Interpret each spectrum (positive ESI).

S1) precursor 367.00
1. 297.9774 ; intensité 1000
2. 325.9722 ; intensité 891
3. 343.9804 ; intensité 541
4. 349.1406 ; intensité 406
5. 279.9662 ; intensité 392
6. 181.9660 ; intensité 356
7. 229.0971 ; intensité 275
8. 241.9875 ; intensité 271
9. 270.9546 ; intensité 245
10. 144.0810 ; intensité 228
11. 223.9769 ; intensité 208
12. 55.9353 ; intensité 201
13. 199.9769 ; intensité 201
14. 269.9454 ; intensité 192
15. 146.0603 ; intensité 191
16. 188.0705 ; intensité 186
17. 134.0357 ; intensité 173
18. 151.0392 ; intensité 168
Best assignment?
Reads as inorganic or metal-containing ion. Eluted at 77 s.

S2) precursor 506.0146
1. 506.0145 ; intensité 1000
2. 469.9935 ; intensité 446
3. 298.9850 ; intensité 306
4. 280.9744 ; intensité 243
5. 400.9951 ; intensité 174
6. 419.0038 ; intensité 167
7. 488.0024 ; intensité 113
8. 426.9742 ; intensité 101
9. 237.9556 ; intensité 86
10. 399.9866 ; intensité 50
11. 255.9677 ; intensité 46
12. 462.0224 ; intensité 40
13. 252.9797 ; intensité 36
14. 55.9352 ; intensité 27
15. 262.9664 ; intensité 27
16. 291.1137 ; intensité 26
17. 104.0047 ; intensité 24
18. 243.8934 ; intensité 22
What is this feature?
Reads as inorganic or metal-containing ion. Eluted at 78 s.

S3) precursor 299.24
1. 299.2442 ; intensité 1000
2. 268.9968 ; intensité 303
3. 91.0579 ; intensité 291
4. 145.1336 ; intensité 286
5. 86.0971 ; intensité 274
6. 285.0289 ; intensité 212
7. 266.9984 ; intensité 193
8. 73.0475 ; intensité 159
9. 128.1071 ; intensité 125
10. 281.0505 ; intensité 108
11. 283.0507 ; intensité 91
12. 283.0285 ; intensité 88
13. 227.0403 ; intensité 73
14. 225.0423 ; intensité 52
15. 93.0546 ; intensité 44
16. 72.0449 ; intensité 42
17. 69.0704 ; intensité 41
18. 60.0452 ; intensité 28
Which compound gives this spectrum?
Not annotated. Eluted at 88 s.

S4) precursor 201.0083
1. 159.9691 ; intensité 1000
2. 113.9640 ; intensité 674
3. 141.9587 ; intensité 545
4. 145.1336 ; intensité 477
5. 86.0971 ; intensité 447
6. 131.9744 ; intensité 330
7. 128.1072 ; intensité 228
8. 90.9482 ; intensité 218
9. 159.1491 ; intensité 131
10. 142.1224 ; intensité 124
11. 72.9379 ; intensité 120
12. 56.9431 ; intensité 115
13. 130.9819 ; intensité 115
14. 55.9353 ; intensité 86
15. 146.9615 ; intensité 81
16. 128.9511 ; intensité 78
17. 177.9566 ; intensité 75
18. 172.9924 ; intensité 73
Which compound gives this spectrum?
Reads as inorganic or metal-containing ion. Eluted at 92 s.

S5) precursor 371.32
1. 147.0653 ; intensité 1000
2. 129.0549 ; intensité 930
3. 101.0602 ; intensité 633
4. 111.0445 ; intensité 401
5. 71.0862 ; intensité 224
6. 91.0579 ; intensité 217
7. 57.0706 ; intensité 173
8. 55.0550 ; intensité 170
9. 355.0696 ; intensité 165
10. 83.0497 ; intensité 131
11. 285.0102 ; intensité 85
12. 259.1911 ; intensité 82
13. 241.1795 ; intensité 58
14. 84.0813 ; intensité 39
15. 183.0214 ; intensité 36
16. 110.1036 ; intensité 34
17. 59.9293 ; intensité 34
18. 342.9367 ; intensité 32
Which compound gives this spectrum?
No confident match or formula. Eluted at 92 s.

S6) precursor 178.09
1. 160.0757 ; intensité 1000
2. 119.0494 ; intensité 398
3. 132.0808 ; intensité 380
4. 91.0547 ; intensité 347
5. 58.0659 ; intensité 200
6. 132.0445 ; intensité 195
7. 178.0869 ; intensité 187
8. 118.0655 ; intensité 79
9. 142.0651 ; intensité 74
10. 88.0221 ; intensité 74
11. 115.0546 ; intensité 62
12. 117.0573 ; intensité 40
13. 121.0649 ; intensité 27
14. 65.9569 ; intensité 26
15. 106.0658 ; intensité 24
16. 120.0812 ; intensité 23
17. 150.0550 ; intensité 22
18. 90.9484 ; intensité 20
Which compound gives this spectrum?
Likely calcium adduct ion: CaC9H16N+. Eluted at 98 s.

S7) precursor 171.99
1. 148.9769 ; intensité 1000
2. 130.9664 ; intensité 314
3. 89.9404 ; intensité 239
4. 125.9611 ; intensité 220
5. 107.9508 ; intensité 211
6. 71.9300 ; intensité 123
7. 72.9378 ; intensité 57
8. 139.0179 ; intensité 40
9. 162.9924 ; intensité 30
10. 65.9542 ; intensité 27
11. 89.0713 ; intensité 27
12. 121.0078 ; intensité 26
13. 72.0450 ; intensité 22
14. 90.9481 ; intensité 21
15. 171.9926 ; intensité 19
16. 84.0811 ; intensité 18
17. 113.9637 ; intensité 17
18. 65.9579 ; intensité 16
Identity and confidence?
Reads as inorganic or metal-containing ion. Eluted at 102 s.

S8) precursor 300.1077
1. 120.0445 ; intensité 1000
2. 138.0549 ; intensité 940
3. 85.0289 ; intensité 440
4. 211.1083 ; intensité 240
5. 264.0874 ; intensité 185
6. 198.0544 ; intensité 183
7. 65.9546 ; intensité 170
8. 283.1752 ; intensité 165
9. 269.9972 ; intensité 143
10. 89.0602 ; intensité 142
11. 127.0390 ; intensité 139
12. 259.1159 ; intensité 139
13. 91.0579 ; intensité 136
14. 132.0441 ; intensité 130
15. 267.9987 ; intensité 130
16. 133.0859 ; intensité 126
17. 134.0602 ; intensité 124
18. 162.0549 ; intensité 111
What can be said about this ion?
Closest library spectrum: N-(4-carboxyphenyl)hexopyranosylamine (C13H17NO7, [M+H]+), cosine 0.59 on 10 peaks; too weak to name it. Eluted at 105 s.

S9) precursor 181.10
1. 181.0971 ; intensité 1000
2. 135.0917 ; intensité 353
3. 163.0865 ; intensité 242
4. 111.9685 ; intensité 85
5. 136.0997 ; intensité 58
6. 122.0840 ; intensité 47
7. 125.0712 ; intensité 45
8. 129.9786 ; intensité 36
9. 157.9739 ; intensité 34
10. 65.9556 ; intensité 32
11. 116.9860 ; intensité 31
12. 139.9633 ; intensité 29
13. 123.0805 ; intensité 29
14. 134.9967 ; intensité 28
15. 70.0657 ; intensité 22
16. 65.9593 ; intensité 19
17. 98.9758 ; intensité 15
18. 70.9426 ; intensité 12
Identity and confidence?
Unknown. Eluted at 107 s.

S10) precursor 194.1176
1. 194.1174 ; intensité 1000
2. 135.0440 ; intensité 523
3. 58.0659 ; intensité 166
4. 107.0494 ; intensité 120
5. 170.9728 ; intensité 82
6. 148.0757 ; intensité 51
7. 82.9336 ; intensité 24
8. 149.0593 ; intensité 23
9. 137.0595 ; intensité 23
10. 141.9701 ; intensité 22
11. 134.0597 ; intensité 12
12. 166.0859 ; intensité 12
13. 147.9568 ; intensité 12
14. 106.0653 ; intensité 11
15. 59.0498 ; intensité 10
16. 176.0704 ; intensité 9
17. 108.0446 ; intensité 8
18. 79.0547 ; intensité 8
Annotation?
No annotation. Eluted at 110 s.

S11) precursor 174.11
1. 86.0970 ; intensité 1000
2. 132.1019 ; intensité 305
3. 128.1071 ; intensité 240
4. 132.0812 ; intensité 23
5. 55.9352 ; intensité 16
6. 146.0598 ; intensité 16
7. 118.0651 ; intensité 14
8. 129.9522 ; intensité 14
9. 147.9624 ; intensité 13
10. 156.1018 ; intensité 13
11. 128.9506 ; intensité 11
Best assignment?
Unknown. Eluted at 114 s.

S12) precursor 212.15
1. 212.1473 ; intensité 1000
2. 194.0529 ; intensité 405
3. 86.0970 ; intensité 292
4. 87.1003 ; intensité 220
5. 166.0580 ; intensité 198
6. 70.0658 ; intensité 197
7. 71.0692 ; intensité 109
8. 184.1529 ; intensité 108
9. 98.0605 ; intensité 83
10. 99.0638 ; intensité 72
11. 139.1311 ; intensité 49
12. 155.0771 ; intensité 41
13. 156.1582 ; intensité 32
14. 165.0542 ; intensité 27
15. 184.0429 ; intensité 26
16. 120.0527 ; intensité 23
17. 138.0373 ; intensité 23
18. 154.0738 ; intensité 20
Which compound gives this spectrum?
Unassigned. Eluted at 117 s.

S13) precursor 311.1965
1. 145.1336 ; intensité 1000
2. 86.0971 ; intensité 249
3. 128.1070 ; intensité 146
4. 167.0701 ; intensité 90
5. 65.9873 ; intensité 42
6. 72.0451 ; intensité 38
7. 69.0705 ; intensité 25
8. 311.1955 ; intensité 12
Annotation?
Not annotated. Eluted at 117 s.

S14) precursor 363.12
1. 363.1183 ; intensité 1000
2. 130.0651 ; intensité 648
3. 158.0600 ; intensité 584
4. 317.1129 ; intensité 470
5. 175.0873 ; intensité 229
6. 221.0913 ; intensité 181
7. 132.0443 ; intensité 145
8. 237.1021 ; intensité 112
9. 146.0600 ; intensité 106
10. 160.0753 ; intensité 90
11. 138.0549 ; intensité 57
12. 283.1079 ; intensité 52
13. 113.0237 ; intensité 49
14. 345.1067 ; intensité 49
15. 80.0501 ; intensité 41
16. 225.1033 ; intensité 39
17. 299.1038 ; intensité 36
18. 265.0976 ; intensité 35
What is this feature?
No annotation. Eluted at 117 s.

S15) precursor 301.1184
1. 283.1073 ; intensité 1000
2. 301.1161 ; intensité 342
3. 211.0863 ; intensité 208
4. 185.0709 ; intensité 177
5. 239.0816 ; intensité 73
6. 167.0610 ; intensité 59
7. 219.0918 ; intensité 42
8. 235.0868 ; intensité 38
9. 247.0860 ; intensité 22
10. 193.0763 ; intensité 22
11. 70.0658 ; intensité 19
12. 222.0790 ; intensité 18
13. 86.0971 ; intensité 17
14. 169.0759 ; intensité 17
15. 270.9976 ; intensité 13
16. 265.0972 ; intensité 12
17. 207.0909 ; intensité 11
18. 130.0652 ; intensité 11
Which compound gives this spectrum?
Not annotated. Eluted at 119 s.

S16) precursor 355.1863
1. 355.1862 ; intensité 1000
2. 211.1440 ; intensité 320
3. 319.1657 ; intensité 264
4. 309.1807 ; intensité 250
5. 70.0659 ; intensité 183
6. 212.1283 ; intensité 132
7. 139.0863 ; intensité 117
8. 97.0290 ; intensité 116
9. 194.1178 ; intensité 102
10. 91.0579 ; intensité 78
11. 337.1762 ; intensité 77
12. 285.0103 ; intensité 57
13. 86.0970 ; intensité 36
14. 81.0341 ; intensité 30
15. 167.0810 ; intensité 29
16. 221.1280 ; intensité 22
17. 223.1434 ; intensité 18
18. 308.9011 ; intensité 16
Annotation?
No annotation. Eluted at 122 s.

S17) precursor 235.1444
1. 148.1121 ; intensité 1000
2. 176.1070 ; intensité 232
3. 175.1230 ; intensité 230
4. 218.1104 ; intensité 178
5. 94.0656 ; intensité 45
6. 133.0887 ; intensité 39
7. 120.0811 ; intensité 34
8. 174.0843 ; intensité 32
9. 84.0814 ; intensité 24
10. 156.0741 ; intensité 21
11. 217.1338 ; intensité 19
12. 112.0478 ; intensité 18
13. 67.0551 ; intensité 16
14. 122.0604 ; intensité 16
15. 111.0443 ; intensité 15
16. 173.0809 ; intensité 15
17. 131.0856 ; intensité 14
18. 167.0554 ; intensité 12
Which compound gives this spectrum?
Unknown. Eluted at 124 s.

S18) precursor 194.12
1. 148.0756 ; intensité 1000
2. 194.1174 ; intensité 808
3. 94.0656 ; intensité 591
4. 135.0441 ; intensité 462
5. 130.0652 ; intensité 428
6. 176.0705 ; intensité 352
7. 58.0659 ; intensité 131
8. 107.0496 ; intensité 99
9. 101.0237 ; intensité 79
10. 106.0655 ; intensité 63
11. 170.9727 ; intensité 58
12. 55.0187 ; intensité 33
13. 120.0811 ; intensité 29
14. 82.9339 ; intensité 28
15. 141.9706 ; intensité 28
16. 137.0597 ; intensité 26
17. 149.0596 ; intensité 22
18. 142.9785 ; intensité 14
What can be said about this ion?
No confident match or formula. Eluted at 135 s.

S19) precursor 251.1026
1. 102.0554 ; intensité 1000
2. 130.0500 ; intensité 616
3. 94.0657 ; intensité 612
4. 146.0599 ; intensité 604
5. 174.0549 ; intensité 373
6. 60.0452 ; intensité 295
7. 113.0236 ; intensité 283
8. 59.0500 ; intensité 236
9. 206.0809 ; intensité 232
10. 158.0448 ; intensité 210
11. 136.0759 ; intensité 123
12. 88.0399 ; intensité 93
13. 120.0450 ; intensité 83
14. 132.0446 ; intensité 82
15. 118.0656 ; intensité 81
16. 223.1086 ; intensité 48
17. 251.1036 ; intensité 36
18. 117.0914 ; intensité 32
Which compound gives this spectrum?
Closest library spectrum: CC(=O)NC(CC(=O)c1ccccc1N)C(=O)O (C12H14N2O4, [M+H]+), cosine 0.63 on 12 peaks; too weak to name it. Eluted at 136 s.

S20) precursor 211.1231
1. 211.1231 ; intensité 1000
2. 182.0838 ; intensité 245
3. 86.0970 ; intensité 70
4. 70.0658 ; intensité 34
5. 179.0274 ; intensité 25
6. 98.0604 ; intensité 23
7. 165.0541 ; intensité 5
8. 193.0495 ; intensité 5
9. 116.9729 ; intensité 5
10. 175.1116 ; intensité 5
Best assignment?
No confident match or formula. Eluted at 143 s.

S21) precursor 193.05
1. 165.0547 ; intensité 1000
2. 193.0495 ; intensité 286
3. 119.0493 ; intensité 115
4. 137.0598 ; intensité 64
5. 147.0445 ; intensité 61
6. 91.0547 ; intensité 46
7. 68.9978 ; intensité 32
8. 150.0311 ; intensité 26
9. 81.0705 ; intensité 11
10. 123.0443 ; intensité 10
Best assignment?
Unassigned. Eluted at 151 s.

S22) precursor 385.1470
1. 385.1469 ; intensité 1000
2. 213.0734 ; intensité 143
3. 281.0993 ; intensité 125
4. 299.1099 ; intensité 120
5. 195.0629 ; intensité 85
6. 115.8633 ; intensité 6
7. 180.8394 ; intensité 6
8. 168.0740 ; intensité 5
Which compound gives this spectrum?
No annotation. Eluted at 166 s.

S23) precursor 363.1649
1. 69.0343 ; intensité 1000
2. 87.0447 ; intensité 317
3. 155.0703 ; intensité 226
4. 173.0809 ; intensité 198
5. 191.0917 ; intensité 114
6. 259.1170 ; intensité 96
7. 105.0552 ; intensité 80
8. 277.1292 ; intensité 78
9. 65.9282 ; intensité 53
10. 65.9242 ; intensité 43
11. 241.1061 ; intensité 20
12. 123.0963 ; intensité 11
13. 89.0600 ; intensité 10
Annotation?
Unknown. Eluted at 168 s.

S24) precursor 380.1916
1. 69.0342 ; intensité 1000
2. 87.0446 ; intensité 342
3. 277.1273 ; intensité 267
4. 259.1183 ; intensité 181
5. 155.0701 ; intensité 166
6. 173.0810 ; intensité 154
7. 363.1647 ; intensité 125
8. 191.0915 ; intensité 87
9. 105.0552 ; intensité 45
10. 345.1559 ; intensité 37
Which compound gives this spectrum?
No confident match or formula. Eluted at 168 s.

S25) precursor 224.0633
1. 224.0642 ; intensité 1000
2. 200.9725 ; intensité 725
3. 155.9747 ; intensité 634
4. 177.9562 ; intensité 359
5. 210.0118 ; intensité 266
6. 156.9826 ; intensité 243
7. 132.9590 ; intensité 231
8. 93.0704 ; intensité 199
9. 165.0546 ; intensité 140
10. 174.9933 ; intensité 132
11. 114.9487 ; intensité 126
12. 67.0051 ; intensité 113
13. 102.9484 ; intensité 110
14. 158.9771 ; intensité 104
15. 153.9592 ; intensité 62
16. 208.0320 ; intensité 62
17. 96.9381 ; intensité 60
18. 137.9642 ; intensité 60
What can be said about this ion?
Not annotated. Eluted at 168 s.

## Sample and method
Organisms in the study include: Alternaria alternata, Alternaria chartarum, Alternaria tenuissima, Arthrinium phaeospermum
Instrument: Q Exactive Plus
Preparation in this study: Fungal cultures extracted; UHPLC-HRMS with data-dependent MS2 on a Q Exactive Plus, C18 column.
Method: UHPLC-HRMS ddMS2 C18 Q Exactive Plus
Project: environmental fungi dataset 01
